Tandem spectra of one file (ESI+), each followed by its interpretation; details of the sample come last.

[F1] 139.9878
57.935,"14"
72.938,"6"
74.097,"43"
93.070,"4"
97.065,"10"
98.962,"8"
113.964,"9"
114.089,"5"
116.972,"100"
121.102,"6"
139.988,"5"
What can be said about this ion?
Likely inorganic or metal-containing ion. Estimated probability 0.80. Eluted at 8.9 min.

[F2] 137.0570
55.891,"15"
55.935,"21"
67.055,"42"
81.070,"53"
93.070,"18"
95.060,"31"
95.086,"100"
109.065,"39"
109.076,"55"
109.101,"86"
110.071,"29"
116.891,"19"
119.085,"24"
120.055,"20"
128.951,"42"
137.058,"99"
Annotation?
Best ion formula, uncertain: C6H10NaO2+. May be an in-source fragment. Eluted at 8.9 min.

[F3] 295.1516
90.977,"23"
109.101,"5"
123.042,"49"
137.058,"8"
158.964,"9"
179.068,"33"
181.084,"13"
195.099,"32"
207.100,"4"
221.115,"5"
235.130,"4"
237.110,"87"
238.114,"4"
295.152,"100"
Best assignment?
C14H24NaO5+; most likely C14H24O5 as [M+Na]+. No structure assigned. Estimated probability 0.82. Eluted at 8.9 min.
Possible structures for C14H24O5 [M+Na]+ (probability): CC(CC1COC(C)(C)O1)C1OC(C)(C)OC1C=O: 10%; CC=CC1OC(C)(C)OC1C(O)C1COC(C)(C)O1: 5%; other: 85%
Annotated peaks: 109.101 C8H13+ loss of C6H11NaO5; 123.042 C5H8NaO2+ loss of C9H16O3; 137.058 C6H10NaO2+ loss of C8H14O3; 179.068 C8H12NaO3+ loss of C6H12O2; 181.084 C8H14NaO3+ loss of C6H10O2; 195.099 C9H16NaO3+ loss of C5H8O2; 207.100 C10H16NaO3+ loss of C4H8O2; 221.115 C11H18NaO3+ loss of C3H6O2; 235.130 C12H20NaO3+ loss of C2H4O2; 237.110 C11H18NaO4+ loss of C3H6O; 295.152 C14H24NaO5+ precursor

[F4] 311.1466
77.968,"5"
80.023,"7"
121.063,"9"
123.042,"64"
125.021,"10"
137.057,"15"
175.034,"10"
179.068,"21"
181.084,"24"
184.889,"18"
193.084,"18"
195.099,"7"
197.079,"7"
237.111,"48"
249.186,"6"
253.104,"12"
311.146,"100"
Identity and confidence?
C14H24NaO6+; most likely C14H24O6 as [M+Na]+. No structure assigned. Estimated probability 0.84. Eluted at 8.9 min.
Annotated peaks: 121.063 C6H10NaO+ loss of C8H14O5; 123.042 C5H8NaO2+ loss of C9H16O4; 125.021 C4H6NaO3+ loss of C10H18O3; 137.057 C6H10NaO2+ loss of C8H14O4; 179.068 C8H12NaO3+ loss of C6H12O3; 181.084 C8H14NaO3+ loss of C6H10O3; 193.084 C9H14NaO3+ loss of C5H10O3; 195.099 C9H16NaO3+ loss of C5H8O3; 197.079 C8H14NaO4+ loss of C6H10O2; 237.111 C11H18NaO4+ loss of C3H6O2; 253.104 C11H18NaO5+ loss of C3H6O; 311.146 C14H24NaO6+ precursor

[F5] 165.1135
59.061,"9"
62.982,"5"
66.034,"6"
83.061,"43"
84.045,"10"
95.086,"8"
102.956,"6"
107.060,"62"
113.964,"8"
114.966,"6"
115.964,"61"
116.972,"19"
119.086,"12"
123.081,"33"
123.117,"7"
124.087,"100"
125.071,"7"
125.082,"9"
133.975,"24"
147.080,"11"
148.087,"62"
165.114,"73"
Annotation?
Best ion formula, uncertain: C8H13N4+. Estimated probability 0.88. Eluted at 8.9 min.
Annotated peaks: 59.061 C2H7N2+ loss of C6H6N2; 66.034 C4H4N+ loss of C4H9N3; 83.061 C4H7N2+ loss of C4H6N2; 107.060 C6H7N2+ loss of C2H6N2; 124.087 C6H10N3+ loss of C2H3N; 125.082 C5H9N4+ loss of C3H4; 147.080 C8H9N3+•; 148.087 C8H10N3+ loss of NH3; 165.114 C8H13N4+ precursor

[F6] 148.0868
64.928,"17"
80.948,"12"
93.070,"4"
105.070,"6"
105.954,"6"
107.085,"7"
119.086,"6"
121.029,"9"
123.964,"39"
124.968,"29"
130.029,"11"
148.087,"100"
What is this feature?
Best ion formula, uncertain: C8H10N3+. A better scan would help confirm this. Much of the strong signal is not assigned to this ion. Eluted at 9.0 min.

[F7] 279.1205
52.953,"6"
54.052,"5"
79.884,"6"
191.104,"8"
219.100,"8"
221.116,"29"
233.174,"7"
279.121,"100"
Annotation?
Best ion formula, uncertain: C13H20NaO5+. Estimated probability 0.51. Eluted at 9.0 min.
Annotated peaks: 191.104 C10H16NaO2+ loss of C3H4O3; 219.100 C11H16NaO3+ loss of C2H4O2; 221.116 C11H18NaO3+ loss of C2H2O2; 279.121 C13H20NaO5+ precursor

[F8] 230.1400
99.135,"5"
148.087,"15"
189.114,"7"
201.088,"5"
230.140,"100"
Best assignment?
Best ion formula, uncertain: C12H16N5+. Estimated probability 0.84. Eluted at 9.0 min.
Annotated peaks: 148.087 C8H10N3+ loss of C4H6N2; 189.114 C10H13N4+ loss of C2H3N; 230.140 C12H16N5+ precursor

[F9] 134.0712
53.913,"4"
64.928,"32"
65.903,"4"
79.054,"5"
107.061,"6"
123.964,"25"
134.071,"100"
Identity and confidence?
Composition C7H8N3+; not identified further. Eluted at 9.2 min.

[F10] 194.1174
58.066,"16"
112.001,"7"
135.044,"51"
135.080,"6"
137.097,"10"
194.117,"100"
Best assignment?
C11H16NO2+; most likely C11H15NO2 as [M+H]+. No structure assigned. Estimated probability 0.90. Eluted at 9.2 min.
Annotated peaks: 58.066 C3H8N+ loss of C8H8O2; 135.044 C8H7O2+ loss of C3H9N; 135.080 C9H11O+ loss of C2H5NO; 137.097 C9H13O+ loss of C2H3NO; 194.117 C11H16NO2+ precursor

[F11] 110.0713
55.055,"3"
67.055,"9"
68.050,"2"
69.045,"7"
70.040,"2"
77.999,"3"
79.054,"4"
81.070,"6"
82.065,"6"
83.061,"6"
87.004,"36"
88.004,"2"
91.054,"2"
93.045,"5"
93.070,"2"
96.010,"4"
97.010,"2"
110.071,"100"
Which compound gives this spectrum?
C5H8N3+; most likely C5H7N3 as [M+H]+. No structure assigned. Eluted at 9.3 min.

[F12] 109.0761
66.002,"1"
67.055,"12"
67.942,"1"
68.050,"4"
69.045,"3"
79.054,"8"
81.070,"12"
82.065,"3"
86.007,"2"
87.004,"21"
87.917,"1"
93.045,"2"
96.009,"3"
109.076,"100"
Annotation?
C6H9N2+; most likely C6H8N2 as [M+H]+. No structure assigned. Eluted at 9.3 min.

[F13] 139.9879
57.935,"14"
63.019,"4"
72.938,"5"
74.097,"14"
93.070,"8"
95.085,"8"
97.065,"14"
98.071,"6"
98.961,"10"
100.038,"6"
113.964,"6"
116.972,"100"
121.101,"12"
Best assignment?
Likely inorganic or metal-containing ion. Estimated probability 0.80. Eluted at 9.4 min.

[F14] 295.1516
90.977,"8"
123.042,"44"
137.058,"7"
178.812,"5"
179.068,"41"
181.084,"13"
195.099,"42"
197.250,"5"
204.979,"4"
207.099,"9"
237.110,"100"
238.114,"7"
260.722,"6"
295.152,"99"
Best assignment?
C14H24NaO5+; most likely C14H24O5 as [M+Na]+. No structure assigned. Estimated probability 0.82. Eluted at 9.4 min.
Possible structures for C14H24O5 [M+Na]+ (probability): CC(CC1COC(C)(C)O1)C1OC(C)(C)OC1C=O: 10%; CC=CC1OC(C)(C)OC1C(O)C1COC(C)(C)O1: 5%; other: 85%
Annotated peaks: 123.042 C5H8NaO2+ loss of C9H16O3; 137.058 C6H10NaO2+ loss of C8H14O3; 179.068 C8H12NaO3+ loss of C6H12O2; 181.084 C8H14NaO3+ loss of C6H10O2; 195.099 C9H16NaO3+ loss of C5H8O2; 207.099 C10H16NaO3+ loss of C4H8O2; 237.110 C11H18NaO4+ loss of C3H6O; 295.152 C14H24NaO5+ precursor

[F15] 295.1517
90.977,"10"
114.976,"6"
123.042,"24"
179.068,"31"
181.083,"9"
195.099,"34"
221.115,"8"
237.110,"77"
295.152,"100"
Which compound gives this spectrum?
C14H24NaO5+; most likely C14H24O5 as [M+Na]+. No structure assigned. Estimated probability 0.82. Eluted at 9.9 min.
Possible structures for C14H24O5 [M+Na]+ (probability): CC(CC1COC(C)(C)O1)C1OC(C)(C)OC1C=O: 10%; CC=CC1OC(C)(C)OC1C(O)C1COC(C)(C)O1: 5%; other: 85%
Annotated peaks: 123.042 C5H8NaO2+ loss of C9H16O3; 179.068 C8H12NaO3+ loss of C6H12O2; 181.083 C8H14NaO3+ loss of C6H10O2; 195.099 C9H16NaO3+ loss of C5H8O2; 221.115 C11H18NaO3+ loss of C3H6O2; 237.110 C11H18NaO4+ loss of C3H6O; 295.152 C14H24NaO5+ precursor

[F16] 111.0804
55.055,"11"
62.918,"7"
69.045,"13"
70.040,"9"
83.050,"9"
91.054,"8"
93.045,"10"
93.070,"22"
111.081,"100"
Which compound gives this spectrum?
Composition C7H11O+; not identified further. Eluted at 10.0 min.

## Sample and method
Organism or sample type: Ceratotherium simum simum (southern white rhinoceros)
Instrument: Q Exactive
Study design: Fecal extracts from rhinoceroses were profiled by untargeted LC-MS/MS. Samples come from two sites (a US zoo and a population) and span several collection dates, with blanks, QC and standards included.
Setting: zoo
Health: healthy
Material: feces
Extract: methanol-water (1:1)
Sex: female
Latitude and longitude as deposited: 32.88 N, 117.23 W
Method: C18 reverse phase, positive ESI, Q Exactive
Project: SD Zoo - Rhino fecal samples 2019
Repository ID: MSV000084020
